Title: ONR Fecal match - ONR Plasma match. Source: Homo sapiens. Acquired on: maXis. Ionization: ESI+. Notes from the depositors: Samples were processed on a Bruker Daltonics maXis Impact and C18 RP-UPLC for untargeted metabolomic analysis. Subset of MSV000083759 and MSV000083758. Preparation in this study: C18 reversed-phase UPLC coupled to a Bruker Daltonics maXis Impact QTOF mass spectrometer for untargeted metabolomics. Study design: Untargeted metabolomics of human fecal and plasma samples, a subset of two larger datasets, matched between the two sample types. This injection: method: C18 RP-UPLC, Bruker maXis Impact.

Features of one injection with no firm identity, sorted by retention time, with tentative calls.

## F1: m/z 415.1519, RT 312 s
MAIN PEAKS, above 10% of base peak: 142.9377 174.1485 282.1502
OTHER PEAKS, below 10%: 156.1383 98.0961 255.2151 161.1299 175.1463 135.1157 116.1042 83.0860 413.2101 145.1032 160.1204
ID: Low-mass fragments fit 174.1485 C9H20NO2+, 156.1383 C9H18NO+, 135.1157 C10H15+, 98.0961 C6H12N+, 83.0860 C6H11+. No formula scored well. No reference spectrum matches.

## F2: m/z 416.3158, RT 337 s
MAIN PEAKS, above 10% of base peak: 323.2723 [C24H35+ (C2H7NO3 lost)] 341.2848 147.1158 [C11H15+] 161.1317 [C12H17+] 416.3138 [precursor] 159.1166 [C12H15+] 213.1633 [C16H21+] 135.1161 [C10H15+] 201.1622 [C15H21+] 324.2736 241.1927 [C18H25+ (C8H17NO3 lost)] 149.1306 [C11H17+] 215.1786 [C16H23+] 107.0844 [C8H11+] 229.1948 [C17H25+ (C9H17NO3 lost)] 187.1478 [C14H19+] 76.0385 [C2H6NO2+] 227.1793 [C17H23+ (C9H19NO3 lost)]
ID: Likely Glycolithocholic acid, CC(CCC(=O)NCC(=O)O)C1CCC2C3CCC4CC(O)CCC4(C)C3CCC12C or a close isomer (C26H43NO4, [M+H-H2O]+). (p = 0.88).
Candidates, with the chance of each: Glycolithocholic acid, CC(CCC(=O)NCC(=O)O)C1CCC2C3CCC4CC(O)CCC4(C)C3CCC12C as [M+H-H2O]+ 31%; CC(CCC(=O)NCC(=O)O)C1CCC2C3CCC4CC=CCC4(C)C3CCC12C as [M+H]+ (in silico) 3%; none of these 66%

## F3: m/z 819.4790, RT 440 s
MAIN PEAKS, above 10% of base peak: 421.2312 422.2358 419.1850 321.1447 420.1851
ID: Tentative composition C36H78NaO14P2+. (p = 0.82)

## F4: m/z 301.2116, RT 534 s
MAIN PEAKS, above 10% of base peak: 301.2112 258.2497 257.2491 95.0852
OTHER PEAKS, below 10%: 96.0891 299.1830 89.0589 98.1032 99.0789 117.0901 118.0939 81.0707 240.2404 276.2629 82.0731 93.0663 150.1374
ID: Low-mass fragments fit 95.0852 C7H11+, 89.0589 C4H9O2+. Possible markers: 89.0589 (polyethylene glycol unit). No formula scored well. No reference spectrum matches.

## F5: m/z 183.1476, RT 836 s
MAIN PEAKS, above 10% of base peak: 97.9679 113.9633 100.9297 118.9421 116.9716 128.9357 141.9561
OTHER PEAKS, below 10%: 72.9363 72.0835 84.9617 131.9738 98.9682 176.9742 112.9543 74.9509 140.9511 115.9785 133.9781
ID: Likely inorganic or metal-containing ion. (p = 0.80)
